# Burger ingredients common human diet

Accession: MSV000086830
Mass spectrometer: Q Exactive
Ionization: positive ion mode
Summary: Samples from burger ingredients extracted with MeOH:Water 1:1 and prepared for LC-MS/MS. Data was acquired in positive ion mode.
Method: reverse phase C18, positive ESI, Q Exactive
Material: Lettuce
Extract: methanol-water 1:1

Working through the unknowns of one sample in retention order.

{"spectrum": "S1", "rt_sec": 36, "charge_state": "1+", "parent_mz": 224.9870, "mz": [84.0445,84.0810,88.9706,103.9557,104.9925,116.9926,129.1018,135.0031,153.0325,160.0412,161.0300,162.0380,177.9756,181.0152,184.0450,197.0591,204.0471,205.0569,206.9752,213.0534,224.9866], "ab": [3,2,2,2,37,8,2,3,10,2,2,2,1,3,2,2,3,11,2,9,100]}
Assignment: Not annotated.

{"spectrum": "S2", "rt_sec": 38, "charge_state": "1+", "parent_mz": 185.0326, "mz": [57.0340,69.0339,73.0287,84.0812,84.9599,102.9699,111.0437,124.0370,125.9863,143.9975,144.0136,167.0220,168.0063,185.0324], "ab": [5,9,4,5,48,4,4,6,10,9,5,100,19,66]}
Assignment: Likely Glutamine, NC(=O)CCC(N)C(=O)O (C5H10N2O3, [M+K]+). Class: Carboxylic acids and derivatives. This ion alone may not settle the call. Estimated probability 0.87.
Peaks:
  185.0324 precursor
  168.0063 C5H7KNO3+ (NH3 lost)
  167.0220 C5H8KN2O2+ (H2O lost)
  102.9699 C3KN2+ (C2H10O3 lost)
  73.0287 C3H5O2+
  69.0339 C4H5O+
  57.0340 C3H5O+

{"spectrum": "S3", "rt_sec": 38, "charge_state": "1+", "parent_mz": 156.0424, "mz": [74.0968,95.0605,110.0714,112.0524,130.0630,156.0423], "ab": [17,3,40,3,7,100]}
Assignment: No confident match or formula.

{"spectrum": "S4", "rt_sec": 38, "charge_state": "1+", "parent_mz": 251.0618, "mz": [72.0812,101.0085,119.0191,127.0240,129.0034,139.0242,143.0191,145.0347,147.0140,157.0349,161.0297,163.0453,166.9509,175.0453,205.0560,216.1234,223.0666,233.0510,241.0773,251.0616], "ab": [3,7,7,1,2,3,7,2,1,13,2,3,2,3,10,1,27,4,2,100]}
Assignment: Precursor loses H2O to 233.0510, CO to 223.0666, CH2O2 to 205.0560, C5H8O4 to 119.0191.

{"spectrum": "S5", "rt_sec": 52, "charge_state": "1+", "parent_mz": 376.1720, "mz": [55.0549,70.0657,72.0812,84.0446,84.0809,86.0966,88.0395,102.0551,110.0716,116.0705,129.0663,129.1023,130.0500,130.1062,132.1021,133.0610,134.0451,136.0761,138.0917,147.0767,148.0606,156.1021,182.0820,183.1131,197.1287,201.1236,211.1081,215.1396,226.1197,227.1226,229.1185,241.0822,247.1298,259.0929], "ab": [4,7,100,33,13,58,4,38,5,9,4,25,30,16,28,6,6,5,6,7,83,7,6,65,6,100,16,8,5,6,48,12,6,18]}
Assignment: Tentatively Glu-Val-Glu, CC(C)C(NC(=O)C(N)CCC(=O)O)C(=O)NC(CCC(=O)O)C(=O)O or a related isomer (C15H25N3O8, [M+H]+). Class: Polypeptides. Estimated probability 0.62.
Peaks:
  259.0929 C10H15N2O6+
  247.1298 C10H19N2O5+
  241.0822 C10H13N2O5+
  229.1185 C10H17N2O4+
  226.1197 C10H16N3O3+
  215.1396 C10H19N2O3+
  211.1081 C10H15N2O3+
  201.1236 C9H17N2O3+
  197.1287 C10H17N2O2+
  183.1131 C9H15N2O2+
  182.0820 C9H12NO3+
  156.1021 C8H14NO2+
  148.0606 C5H10NO4+
  147.0767 C5H11N2O3+
  138.0917 C8H12NO+
  136.0761 C8H10NO+
  134.0451 C4H8NO4+
  133.0610 C4H9N2O3+
  132.1021 C6H14NO2+
  130.0500 C5H8NO3+
  129.1023 C6H13N2O+
  129.0663 C5H9N2O2+
  116.0705 C5H10NO2+
  110.0716 C5H8N3+
  102.0551 C4H8NO2+
  88.0395 C3H6NO2+
  86.0966 C5H12N+
  84.0809 C5H10N+
  84.0446 C4H6NO+
  72.0812 C4H10N+
  70.0657 C4H8N+
  55.0549 C4H7+
Candidates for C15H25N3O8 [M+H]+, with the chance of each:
  62% Glu-Val-Glu, CC(C)C(NC(=O)C(N)CCC(=O)O)C(=O)NC(CCC(=O)O)C(=O)O
  38% none of these

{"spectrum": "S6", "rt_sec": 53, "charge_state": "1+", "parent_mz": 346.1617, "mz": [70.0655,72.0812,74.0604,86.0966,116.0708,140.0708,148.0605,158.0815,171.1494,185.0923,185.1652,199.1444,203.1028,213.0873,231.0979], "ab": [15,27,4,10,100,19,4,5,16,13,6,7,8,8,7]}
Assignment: Tentatively Glu-Thr-Pro, CC(O)C(NC(=O)C(N)CCC(=O)O)C(=O)N1CCCC1C(=O)O or a related isomer (C14H23N3O7, [M+H]+). Class: Carboxylic acids and derivatives. Estimated probability 0.56.
Peaks:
  231.0979 C9H15N2O5+
  213.0873 C9H13N2O4+
  203.1028 C8H15N2O4+
  199.1444 C10H19N2O2+
  185.1652 C10H21N2O+
  185.0923 C8H13N2O3+
  171.1494 C9H19N2O+
  158.0815 C7H12NO3+
  148.0605 C5H10NO4+
  140.0708 C7H10NO2+
  116.0708 C5H10NO2+
  86.0966 C5H12N+
  74.0604 C3H8NO+
  72.0812 C4H10N+
  70.0655 C4H8N+
Candidates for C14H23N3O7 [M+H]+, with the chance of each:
  56% Glu-Thr-Pro, CC(O)C(NC(=O)C(N)CCC(=O)O)C(=O)N1CCCC1C(=O)O
  4% Thr-Glu-Pro, CC(O)C(N)C(=O)NC(CCC(=O)O)C(=O)N1CCCC1C(=O)O
  40% none of these

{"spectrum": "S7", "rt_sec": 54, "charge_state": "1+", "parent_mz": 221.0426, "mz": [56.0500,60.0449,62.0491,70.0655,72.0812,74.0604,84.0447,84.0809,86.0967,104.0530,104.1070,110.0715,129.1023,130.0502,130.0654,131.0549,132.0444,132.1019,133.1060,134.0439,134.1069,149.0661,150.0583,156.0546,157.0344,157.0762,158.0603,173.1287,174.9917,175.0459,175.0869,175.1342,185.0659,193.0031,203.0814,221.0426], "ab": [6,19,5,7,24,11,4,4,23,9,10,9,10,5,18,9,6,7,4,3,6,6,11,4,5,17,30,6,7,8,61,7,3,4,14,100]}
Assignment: Small ions: 130.0502 C5H8NO3+, 110.0715 C5H8N3+, 84.0447 C4H6NO+, 74.0604 C3H8NO+, 72.0812 C4H10N+, 70.0655 C4H8N+, 60.0449 C2H6NO+, 56.0500 C3H6N+. Commonly read as 110.0715 (histidine immonium), though other structures fit.

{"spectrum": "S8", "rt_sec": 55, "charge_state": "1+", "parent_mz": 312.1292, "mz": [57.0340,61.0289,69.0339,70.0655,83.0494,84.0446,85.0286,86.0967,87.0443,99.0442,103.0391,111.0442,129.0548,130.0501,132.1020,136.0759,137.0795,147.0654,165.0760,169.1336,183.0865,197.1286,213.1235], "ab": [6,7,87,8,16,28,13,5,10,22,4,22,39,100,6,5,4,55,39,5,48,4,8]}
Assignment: [M+H]+ of C11H21NO9; best candidate, uncertain: NC(CCC(=O)OCC(O)C(O)C(O)C(O)CO)C(=O)O. Estimated probability 0.62.
Peaks:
  183.0865 C6H15O6+
  165.0760 C6H13O5+
  147.0654 C6H11O4+
  136.0759 C8H10NO+
  132.1020 C6H14NO2+
  130.0501 C5H8NO3+
  129.0548 C6H9O3+
  111.0442 C6H7O2+
  103.0391 C4H7O3+
  99.0442 C5H7O2+
  87.0443 C4H7O2+
  86.0967 C5H12N+
  85.0286 C4H5O2+
  84.0446 C4H6NO+
  83.0494 C5H7O+
  70.0655 C4H8N+
  69.0339 C4H5O+
  61.0289 C2H5O2+
  57.0340 C3H5O+
Candidates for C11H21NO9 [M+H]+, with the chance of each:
  62% NC(CCC(=O)OCC(O)C(O)C(O)C(O)CO)C(=O)O
  38% none of these

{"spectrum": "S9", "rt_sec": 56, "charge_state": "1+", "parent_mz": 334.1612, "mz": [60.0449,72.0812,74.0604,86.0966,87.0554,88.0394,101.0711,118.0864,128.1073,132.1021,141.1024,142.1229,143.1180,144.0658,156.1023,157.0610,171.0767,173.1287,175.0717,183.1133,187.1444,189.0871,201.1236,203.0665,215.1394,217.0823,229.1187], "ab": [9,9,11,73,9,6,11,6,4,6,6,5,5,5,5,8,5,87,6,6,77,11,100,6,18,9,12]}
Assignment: Likely formula C13H23N3O7 ([M+H]+, ion C13H24N3O7+). Class: Polypeptides. Estimated probability 0.97.
Peaks:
  229.1187 C10H17N2O4+
  217.0823 C8H13N2O5+
  215.1394 C10H19N2O3+
  203.0665 C7H11N2O5+
  201.1236 C9H17N2O3+
  189.0871 C7H13N2O4+
  187.1444 C9H19N2O2+
  183.1133 C9H15N2O2+
  175.0717 C6H11N2O4+
  173.1287 C8H17N2O2+
  171.0767 C7H11N2O3+
  157.0610 C6H9N2O3+
  156.1023 C8H14NO2+
  144.0658 C6H10NO3+
  143.1180 C7H15N2O+
  142.1229 C8H16NO+
  141.1024 C7H13N2O+
  132.1021 C6H14NO2+
  128.1073 C7H14NO+
  118.0864 C5H12NO2+
  101.0711 C4H9N2O+
  88.0394 C3H6NO2+
  87.0554 C3H7N2O+
  86.0966 C5H12N+
  74.0604 C3H8NO+
  72.0812 C4H10N+
  60.0449 C2H6NO+
Candidates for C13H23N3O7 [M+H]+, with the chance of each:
  11% Ser-Leu-Asp, CC(C)CC(NC(=O)C(N)CO)C(=O)NC(CC(=O)O)C(=O)O
  3% Ser-Ile-Asp, CCC(C)C(NC(=O)C(N)CO)C(=O)NC(CC(=O)O)C(=O)O
  86% none of these

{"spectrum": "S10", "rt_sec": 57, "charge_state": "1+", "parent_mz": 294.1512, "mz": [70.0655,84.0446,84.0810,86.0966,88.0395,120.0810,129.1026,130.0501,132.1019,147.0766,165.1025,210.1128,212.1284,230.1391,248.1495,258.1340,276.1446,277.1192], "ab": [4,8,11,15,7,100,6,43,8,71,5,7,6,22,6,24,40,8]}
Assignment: Small ions: 132.1019 C6H14NO2+, 120.0810 C8H10N+, 88.0395 C3H6NO2+, 86.0966 C5H12N+, 84.0810 C5H10N+, 84.0446 C4H6NO+. Commonly read as 120.0810 (phenylalanine immonium), though other structures fit.

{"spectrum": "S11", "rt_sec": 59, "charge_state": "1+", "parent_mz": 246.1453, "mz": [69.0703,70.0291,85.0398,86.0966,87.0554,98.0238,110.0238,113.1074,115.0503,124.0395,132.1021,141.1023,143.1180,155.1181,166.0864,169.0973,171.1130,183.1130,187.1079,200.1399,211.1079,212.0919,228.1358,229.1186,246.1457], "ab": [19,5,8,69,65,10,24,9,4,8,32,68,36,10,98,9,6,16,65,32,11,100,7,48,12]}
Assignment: Likely formula C10H19N3O4 ([M+H]+, ion C10H20N3O4+). Class: Carboxylic acids and derivatives. Estimated probability 0.99.
Peaks:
  246.1457 precursor
  229.1186 C10H17N2O4+ (NH3 lost)
  211.1079 C10H15N2O3+ (H2O + NH3 lost)
  200.1399 C9H18N3O2+ (CH2O2 lost)
  187.1079 C8H15N2O3+ (C2H5NO lost)
  183.1130 C9H15N2O2+ (CH5NO2 lost)
  171.1130 C8H15N2O2+ (C2H5NO2 lost)
  169.0973 C8H13N2O2+ (C2H7NO2 lost)
  166.0864 C9H12NO2+ (CH8N2O2 lost)
  155.1181 C8H15N2O+ (C2H5NO3 lost)
  143.1180 C7H15N2O+
  141.1023 C7H13N2O+
  132.1021 C6H14NO2+
  124.0395 C6H6NO2+
  115.0503 C4H7N2O2+
  113.1074 C6H13N2+
  110.0238 C5H4NO2+
  98.0238 C4H4NO2+
  87.0554 C3H7N2O+
  86.0966 C5H12N+
  85.0398 C3H5N2O+
  70.0291 C3H4NO+
  69.0703 C5H9+
Candidates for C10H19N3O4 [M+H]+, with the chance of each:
  18% Asparaginyl-Isoleucine, CCC(C)C(NC(=O)C(N)CC(N)=O)C(=O)O
  4% Asn-Leu, CC(C)CC(NC(=O)C(N)CC(N)=O)C(=O)O
  78% none of these

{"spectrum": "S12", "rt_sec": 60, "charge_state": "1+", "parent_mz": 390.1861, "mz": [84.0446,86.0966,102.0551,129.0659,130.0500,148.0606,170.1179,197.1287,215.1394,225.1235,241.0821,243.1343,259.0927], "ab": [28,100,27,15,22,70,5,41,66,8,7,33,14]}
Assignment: Tentatively Glu-Leu-Glu, CC(C)CC(NC(=O)C(N)CCC(=O)O)C(=O)NC(CCC(=O)O)C(=O)O or a related isomer (C16H27N3O8, [M+H]+). Class: Polypeptides. Estimated probability 0.62.
Peaks:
  259.0927 C10H15N2O6+
  243.1343 C11H19N2O4+
  241.0821 C10H13N2O5+
  225.1235 C11H17N2O3+
  215.1394 C10H19N2O3+
  197.1287 C10H17N2O2+
  170.1179 C9H16NO2+
  148.0606 C5H10NO4+
  130.0500 C5H8NO3+
  129.0659 C5H9N2O2+
  102.0551 C4H8NO2+
  86.0966 C5H12N+
  84.0446 C4H6NO+
Candidates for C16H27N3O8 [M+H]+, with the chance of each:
  62% Glu-Leu-Glu, CC(C)CC(NC(=O)C(N)CCC(=O)O)C(=O)NC(CCC(=O)O)C(=O)O
  4% Glu-Ile-Glu, CCC(C)C(NC(=O)C(N)CCC(=O)O)C(=O)NC(CCC(=O)O)C(=O)O
  34% none of these

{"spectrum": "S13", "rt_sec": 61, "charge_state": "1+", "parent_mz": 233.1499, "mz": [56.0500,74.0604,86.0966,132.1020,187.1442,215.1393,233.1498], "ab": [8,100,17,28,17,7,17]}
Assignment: Likely formula C10H20N2O4 ([M+H]+, ion C10H21N2O4+). Class: Carboxylic acids and derivatives. Estimated probability 0.99.
Peaks:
  233.1498 precursor
  215.1393 C10H19N2O3+ (H2O lost)
  187.1442 C9H19N2O2+ (CH2O2 lost)
  132.1020 C6H14NO2+
  86.0966 C5H12N+
  74.0604 C3H8NO+
  56.0500 C3H6N+
Candidates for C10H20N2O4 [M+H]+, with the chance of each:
  30% Threonylleucine, CC(C)CC(NC(=O)C(N)C(C)O)C(=O)O
  10% Thr-Ile, CCC(C)C(NC(=O)C(N)C(C)O)C(=O)O
  60% none of these

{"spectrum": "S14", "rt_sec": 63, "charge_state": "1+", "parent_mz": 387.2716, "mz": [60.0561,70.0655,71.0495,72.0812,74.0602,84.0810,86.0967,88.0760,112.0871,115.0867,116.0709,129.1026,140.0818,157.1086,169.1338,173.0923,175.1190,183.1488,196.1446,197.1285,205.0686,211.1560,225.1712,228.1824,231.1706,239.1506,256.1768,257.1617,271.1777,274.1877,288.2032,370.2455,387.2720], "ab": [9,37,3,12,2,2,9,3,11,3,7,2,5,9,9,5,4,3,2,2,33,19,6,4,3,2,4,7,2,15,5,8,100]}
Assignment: Likely formula C17H34N6O4 ([M+H]+, ion C17H35N6O4+). Estimated probability 0.95.
Peaks:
  387.2720 precursor
  370.2455 C17H32N5O4+ (NH3 lost)
  288.2032 C12H26N5O3+ (C5H9NO lost)
  274.1877 C11H24N5O3+
  271.1777 C12H23N4O3+
  257.1617 C11H21N4O3+
  256.1768 C11H22N5O2+
  239.1506 C11H19N4O2+
  231.1706 C11H23N2O3+
  228.1824 C10H22N5O+
  225.1712 C11H21N4O+
  211.1560 C10H19N4O+
  197.1285 C10H17N2O2+
  196.1446 C10H18N3O+
  183.1488 C10H19N2O+
  175.1190 C6H15N4O2+
  173.0923 C7H13N2O3+
  169.1338 C9H17N2O+
  157.1086 C6H13N4O+
  140.0818 C6H10N3O+
  129.1026 C6H13N2O+
  116.0709 C5H10NO2+
  115.0867 C5H11N2O+
  112.0871 C5H10N3+
  88.0760 C4H10NO+
  86.0967 C5H12N+
  84.0810 C5H10N+
  74.0602 C3H8NO+
  72.0812 C4H10N+
  71.0495 C4H7O+
  70.0655 C4H8N+
Candidates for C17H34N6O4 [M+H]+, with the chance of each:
  17% Arg-Val-Ile, CCC(C)C(NC(=O)C(NC(=O)C(N)CCCN=C(N)N)C(C)C)C(=O)O
  9% Arg-Val-Leu, CC(C)CC(NC(=O)C(NC(=O)C(N)CCCN=C(N)N)C(C)C)C(=O)O
  74% none of these

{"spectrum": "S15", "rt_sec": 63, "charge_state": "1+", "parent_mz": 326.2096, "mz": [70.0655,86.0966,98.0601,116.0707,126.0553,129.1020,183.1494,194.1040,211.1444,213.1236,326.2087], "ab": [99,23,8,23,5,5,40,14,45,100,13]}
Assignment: Tentatively Ile-Pro-Pro, CCC(C)C(N)C(=O)N1CCCC1C(=O)N1CCCC1C(=O)O or a related isomer (C16H27N3O4, [M+H]+). Class: Polypeptides. Estimated probability 0.56.
Peaks:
  326.2087 precursor
  213.1236 C10H17N2O3+
  211.1444 C11H19N2O2+
  183.1494 C10H19N2O+
  129.1020 C6H13N2O+
  126.0553 C6H8NO2+
  116.0707 C5H10NO2+
  98.0601 C5H8NO+
  86.0966 C5H12N+
  70.0655 C4H8N+
Candidates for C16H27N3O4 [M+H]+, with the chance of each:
  56% Ile-Pro-Pro, CCC(C)C(N)C(=O)N1CCCC1C(=O)N1CCCC1C(=O)O
  13% Leu-Pro-Pro, CC(C)CC(N)C(=O)N1CCCC1C(=O)N1CCCC1C(=O)O
  31% none of these

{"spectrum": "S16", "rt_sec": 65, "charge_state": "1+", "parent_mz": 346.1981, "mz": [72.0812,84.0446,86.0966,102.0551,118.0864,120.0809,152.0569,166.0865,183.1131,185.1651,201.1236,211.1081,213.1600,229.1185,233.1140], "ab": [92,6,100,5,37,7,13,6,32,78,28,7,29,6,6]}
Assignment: Tentatively Leu-Asp-Val, CC(C)CC(N)C(=O)NC(CC(=O)O)C(=O)NC(C(=O)O)C(C)C or a related isomer (C15H27N3O6, [M+H]+). Estimated probability 0.50.
Peaks:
  233.1140 C9H17N2O5+
  229.1185 C10H17N2O4+
  213.1600 C11H21N2O2+
  211.1081 C10H15N2O3+
  201.1236 C9H17N2O3+
  185.1651 C10H21N2O+
  183.1131 C9H15N2O2+
  166.0865 C9H12NO2+
  120.0809 C8H10N+
  118.0864 C5H12NO2+
  102.0551 C4H8NO2+
  86.0966 C5H12N+
  84.0446 C4H6NO+
  72.0812 C4H10N+
